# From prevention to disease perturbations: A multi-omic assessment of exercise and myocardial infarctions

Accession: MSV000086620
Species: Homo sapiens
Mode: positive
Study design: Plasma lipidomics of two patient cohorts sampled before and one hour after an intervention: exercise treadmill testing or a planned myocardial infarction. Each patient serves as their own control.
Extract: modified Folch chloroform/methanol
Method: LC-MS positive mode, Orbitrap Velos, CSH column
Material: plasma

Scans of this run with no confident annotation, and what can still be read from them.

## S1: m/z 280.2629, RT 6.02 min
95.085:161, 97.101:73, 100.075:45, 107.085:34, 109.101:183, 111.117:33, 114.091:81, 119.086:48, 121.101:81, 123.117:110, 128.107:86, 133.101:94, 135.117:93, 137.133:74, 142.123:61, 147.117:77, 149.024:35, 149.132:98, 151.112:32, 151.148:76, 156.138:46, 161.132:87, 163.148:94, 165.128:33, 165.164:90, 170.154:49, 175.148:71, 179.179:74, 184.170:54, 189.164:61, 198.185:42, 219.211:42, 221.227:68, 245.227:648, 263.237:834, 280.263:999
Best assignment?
Likely the lipid FA 18:2 amide (C18H33NO, [M+H]+).
Assigned peaks: 95.085 C7H11+; 97.101 C7H13+; 100.075 C5H10NO+; 107.085 C8H11+; 109.101 C8H13+; 114.091 C6H12NO+; 119.086 C9H11+; 121.101 C9H13+; 123.117 C9H15+; 128.107 C7H14NO+; 133.101 C10H13+; 135.117 C10H15+; 137.133 C10H17+; 142.123 C8H16NO+; 147.117 C11H15+; 149.132 C11H17+; 151.148 C11H19+; 156.138 C9H18NO+; 163.148 C12H19+; 165.164 C12H21+; 170.154 C10H20NO+; 179.179 C13H23+; 184.170 C11H22NO+ (loss of C7H12); 198.185 C12H24NO+ (loss of C6H10); 219.211 C16H27+ (loss of C2H7NO); 221.227 C16H29+ (loss of C2H5NO); 245.227 C18H29+ (loss of H2O + NH3); 263.237 C18H31O+ (loss of NH3); 280.263 C18H34NO+ (precursor)

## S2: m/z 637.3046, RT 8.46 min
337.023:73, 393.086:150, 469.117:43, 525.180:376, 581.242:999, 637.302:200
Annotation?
Neutral losses: C4H8 to 581.242. Formula candidates: C29H49O15+, score 0.86. The first would be C29H48O15 as [M+H]+. If C29H49O15+: assigned ions: 581.242 C25H41O15+, 525.180 C21H33O15+, 469.117 C17H25O15+, 393.086 C11H21O15+, 337.023 C7H13O15+.

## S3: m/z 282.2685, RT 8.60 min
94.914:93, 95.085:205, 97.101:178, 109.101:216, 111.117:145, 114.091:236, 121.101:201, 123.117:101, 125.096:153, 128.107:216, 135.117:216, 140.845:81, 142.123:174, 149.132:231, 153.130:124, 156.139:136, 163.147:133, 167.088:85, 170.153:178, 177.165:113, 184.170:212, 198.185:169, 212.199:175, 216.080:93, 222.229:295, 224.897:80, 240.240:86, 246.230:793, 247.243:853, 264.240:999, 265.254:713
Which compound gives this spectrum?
Not annotated.

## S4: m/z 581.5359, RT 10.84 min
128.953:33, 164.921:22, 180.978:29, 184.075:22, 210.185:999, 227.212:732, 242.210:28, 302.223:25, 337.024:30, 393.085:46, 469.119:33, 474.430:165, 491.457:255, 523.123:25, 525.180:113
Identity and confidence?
Formula candidates: C34H69N4O3+, score 0.20.

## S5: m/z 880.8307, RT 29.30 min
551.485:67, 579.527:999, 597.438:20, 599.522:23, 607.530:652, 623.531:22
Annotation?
Ion formula C55H110NO6+; adduct and structure open. This scan alone may not settle the call.
